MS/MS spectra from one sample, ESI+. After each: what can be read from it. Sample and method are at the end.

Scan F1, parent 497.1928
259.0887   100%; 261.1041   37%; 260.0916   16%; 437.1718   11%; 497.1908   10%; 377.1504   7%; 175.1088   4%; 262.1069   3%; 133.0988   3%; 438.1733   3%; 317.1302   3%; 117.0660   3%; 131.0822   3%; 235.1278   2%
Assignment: Losses from the precursor: C2H4O2 to 437.1718. Ranked ion formulas (unconfirmed): C26H29N2O8+ (score 0.10, explains 86%). tR 287 s.

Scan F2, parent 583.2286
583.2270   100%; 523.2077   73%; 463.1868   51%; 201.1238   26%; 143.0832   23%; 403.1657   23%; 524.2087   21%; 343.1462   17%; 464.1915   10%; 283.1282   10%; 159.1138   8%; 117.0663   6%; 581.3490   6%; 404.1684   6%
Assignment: Losses from the precursor: C2H4O2 to 523.2077, C6H12O6 to 403.1657. tR 303 s.

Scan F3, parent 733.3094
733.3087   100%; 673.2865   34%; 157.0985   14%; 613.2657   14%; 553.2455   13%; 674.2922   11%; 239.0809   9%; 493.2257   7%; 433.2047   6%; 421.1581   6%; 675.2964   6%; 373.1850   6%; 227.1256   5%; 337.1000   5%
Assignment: Losses from the precursor: C2H4O2 to 673.2865, C6H12O6 to 553.2455. tR 373 s.

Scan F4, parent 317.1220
194.0562   100%; 149.0582   95% [C9H9O2+]; 182.0569   89%; 197.0790   60% [C10H13O4+]; 167.0682   43%; 105.0322   43% [C7H5O+]; 178.0607   35%; 209.0800   29% [C11H13O4+]; 166.0612   17%; 179.0311   17%; 170.0555   17%; 235.0961   17% [C13H15O4+ (CH6O4 lost)]; 181.0855   16% [C10H13O3+]; 220.0741   15%
Assignment: Likely formula C14H20O8 ([M+H]+, ion C14H21O8+). A better scan would help confirm this. (p = 0.75). tR 157 s.

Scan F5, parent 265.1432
265.1432   100% [C15H21O4+ (precursor)]; 263.1271   5%; 125.0609   4% [C7H9O2+]; 209.1193   3% [C12H17O3+ (C3H4O lost)]; 161.0602   3% [C10H9O2+]; 149.0962   2% [C10H13O+]; 97.0645   2% [C6H9O+]; 93.0692   2% [C7H9+]; 160.9914   2%; 145.1029   2% [C11H13+]; 135.1173   2% [C10H15+]; 99.0407   2%; 167.1080   2% [C10H15O2+ (C5H6O2 lost)]; 249.1479   2%
Assignment: Best ion formula, uncertain: C15H21O4+. (p = 0.83). tR 218 s.

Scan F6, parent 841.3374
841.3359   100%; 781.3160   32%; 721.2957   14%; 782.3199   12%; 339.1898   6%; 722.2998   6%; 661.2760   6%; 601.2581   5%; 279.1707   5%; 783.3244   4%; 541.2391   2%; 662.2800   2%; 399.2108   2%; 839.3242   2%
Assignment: Losses from the precursor: C2H4O2 to 781.3160, C6H12O6 to 661.2760. tR 341 s.

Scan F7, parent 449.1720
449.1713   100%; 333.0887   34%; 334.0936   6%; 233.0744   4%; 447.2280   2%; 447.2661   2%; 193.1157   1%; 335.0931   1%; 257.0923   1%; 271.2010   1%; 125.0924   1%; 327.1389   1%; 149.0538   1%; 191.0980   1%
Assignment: Ranked ion formulas (unconfirmed): C21H31NaO7P+ (score 0.16, explains 78%). tR 301 s.

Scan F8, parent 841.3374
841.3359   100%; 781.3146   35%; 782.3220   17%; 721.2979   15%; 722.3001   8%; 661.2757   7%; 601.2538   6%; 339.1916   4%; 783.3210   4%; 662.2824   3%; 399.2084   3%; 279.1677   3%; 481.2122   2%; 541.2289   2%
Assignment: Losses from the precursor: C2H4O2 to 781.3146, C6H12O6 to 661.2757. tR 342 s.

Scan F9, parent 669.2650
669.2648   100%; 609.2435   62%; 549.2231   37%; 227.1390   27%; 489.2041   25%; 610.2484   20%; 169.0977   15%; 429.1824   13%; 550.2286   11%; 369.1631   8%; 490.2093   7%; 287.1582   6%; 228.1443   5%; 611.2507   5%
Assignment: Losses from the precursor: C2H4O2 to 609.2435, C6H12O6 to 489.2041. tR 315 s.

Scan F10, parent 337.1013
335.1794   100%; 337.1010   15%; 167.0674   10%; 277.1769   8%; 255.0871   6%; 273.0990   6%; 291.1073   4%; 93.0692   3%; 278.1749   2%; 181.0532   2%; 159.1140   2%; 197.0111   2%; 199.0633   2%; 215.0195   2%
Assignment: Best ion formula, uncertain: C18H18NaO5+. This ion alone may not settle the call. Some main peaks are unassigned, so the spectrum may be mixed. tR 262 s.

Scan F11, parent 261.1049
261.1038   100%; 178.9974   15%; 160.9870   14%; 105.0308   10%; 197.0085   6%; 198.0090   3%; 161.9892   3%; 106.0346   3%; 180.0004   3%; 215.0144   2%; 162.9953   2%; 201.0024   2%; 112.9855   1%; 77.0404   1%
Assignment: Probably not a sample metabolite as such: calcium adduct ion, CaC10H23NO2S+. (p = 0.59). tR 271 s.

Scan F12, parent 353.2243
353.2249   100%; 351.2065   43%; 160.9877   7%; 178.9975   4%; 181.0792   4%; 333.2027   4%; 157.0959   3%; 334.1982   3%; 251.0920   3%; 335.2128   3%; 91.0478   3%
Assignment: Best ion formula, uncertain: C22H29N2O2+. tR 279 s.

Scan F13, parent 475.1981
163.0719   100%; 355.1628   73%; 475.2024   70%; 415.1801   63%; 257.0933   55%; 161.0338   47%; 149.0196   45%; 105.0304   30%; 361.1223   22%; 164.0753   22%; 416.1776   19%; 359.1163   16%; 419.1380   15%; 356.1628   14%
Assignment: Best ion formula, uncertain: C25H31O9+. This ion alone may not settle the call. Some main peaks are unassigned, so the spectrum may be mixed. tR 341 s.

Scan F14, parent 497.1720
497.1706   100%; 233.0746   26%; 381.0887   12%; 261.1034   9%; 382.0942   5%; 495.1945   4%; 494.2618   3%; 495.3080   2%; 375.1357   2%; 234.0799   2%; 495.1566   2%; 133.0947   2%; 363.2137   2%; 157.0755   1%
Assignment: Best ion formula, uncertain: C23H29O12+. This spectrum alone may not be enough to confirm it. tR 330 s.

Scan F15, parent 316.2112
149.0584   100% [C9H9O2+]; 105.0321   66% [C7H5O+]; 102.0896   48% [C5H12NO+]; 123.1153   19% [C9H15+]; 150.0613   11%; 316.2114   8% [C16H30NO5+ (precursor)]; 115.0368   7%; 81.0699   4%; 128.1060   4%; 84.9578   4%
Assignment: A weak lead: CAR 9:1;O, C16H29NO5, [M+H]+. A better scan would help confirm this. (p = 0.61). tR 146 s.

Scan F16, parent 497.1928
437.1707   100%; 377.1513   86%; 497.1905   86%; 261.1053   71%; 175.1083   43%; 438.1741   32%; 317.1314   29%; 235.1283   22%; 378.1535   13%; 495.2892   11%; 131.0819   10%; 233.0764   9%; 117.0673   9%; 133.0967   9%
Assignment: Reads as metal adduct ion. (p = 0.51). tR 291 s.

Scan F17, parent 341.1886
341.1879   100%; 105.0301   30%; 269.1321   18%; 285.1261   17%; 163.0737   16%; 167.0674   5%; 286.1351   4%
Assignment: Losses from the precursor: C4H8 to 285.1261. Ranked ion formulas (unconfirmed): C17H29N2O3S+ (score 0.10, explains 90%). tR 351 s.

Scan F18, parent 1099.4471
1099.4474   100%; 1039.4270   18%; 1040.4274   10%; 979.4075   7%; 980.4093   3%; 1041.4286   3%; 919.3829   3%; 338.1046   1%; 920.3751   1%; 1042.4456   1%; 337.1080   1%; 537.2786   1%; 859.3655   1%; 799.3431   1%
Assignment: Losses from the precursor: C2H4O2 to 1039.4270, C6H12O6 to 919.3829. tR 366 s.

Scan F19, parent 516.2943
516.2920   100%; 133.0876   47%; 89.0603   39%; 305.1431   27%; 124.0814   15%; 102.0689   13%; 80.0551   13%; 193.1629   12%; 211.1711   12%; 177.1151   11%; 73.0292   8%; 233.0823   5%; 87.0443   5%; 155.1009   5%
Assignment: By mass alone: 89.0603 C4H9O2+, 87.0443 C4H7O2+, 73.0292 C3H5O2+. Possible markers: 89.0603 (polyethylene glycol unit). tR 235 s.

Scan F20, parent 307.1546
307.1539   100% [C15H24NaO5+ (precursor)]; 289.1403   8% [C15H22NaO4+ (H2O lost)]; 305.1364   7%; 181.0477   4%; 290.1474   3%; 291.1537   2%; 245.0702   2%; 174.0775   2%
Assignment: Best ion formula, uncertain: C15H24NaO5+. A better scan would help confirm this. (p = 0.77). tR 217 s.

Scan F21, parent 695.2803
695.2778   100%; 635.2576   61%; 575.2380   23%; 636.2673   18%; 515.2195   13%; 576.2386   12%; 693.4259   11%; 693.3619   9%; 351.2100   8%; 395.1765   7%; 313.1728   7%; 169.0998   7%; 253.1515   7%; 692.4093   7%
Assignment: Losses from the precursor: C2H4O2 to 635.2576, C6H12O6 to 515.2195. tR 329 s.

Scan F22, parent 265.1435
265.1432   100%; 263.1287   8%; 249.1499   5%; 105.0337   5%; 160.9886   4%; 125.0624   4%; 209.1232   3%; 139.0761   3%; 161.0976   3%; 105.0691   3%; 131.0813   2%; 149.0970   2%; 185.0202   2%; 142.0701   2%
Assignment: Best ion formula, uncertain: C15H21O4+. tR 218 s.

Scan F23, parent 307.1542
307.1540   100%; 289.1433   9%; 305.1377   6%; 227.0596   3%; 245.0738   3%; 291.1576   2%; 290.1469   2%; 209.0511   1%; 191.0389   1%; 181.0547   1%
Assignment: Likely formula C15H24O5 ([M+Na]+, ion C15H24NaO5+). tR 216 s.

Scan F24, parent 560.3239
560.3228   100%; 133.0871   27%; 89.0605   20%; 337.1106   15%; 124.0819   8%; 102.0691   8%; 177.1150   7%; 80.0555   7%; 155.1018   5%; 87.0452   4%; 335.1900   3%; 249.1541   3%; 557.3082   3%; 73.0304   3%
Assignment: By mass alone: 89.0605 C4H9O2+, 87.0452 C4H7O2+, 73.0304 C3H5O2+. Possible markers: 89.0605 (polyethylene glycol unit). tR 239 s.

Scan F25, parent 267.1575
267.1568   100% [C13H24NaO4+ (precursor)]; 249.1458   18% [C13H22NaO3+ (H2O lost)]; 265.1416   9%; 250.1488   3%
Assignment: Tentatively Brassylic acid, O=C(O)CCCCCCCCCCCC(=O)O or a related isomer (C13H24O4, [M+Na]+). (p = 0.54). tR 204 s.
Possible structures for C13H24O4 [M+Na]+ (probability): Brassylic acid, O=C(O)CCCCCCCCCCCC(=O)O: 41% | 7-Megastigmene-3,5,6,9-tetraol, CC(O)C=CC1(O)C(C)(C)CC(O)CC1(C)O: 3% | something else: 56%

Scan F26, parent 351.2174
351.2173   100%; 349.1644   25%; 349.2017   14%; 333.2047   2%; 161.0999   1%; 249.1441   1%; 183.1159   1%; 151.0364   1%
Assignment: Best ion formula, uncertain: C18H32NaO5+. A better scan would help confirm this. tR 253 s.

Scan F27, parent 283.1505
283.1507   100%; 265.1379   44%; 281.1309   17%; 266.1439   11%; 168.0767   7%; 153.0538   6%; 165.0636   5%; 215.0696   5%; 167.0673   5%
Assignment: Best ion formula, uncertain: C13H24NaO5+. A better scan would help confirm this. tR 171 s.

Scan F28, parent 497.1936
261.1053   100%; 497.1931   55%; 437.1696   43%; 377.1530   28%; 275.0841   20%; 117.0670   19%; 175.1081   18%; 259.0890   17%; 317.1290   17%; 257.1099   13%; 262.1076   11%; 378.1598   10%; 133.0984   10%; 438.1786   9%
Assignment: Reads as metal adduct ion. (p = 0.51). tR 283 s.

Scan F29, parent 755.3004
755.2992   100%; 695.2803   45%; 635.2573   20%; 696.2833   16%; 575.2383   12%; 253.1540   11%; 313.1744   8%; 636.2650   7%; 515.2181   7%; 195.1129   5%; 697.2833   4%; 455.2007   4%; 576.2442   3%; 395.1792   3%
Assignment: Losses from the precursor: C2H4O2 to 695.2803, C6H12O6 to 575.2383. tR 327 s.

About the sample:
Sample origin: Homo sapiens
Instrument: maXis
Study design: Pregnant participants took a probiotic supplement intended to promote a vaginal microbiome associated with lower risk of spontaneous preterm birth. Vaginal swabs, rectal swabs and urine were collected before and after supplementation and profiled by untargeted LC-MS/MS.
Clinical group: pregnant
Method: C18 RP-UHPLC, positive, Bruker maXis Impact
Material: rectal swab
Treatment: after probiotic supplement
Data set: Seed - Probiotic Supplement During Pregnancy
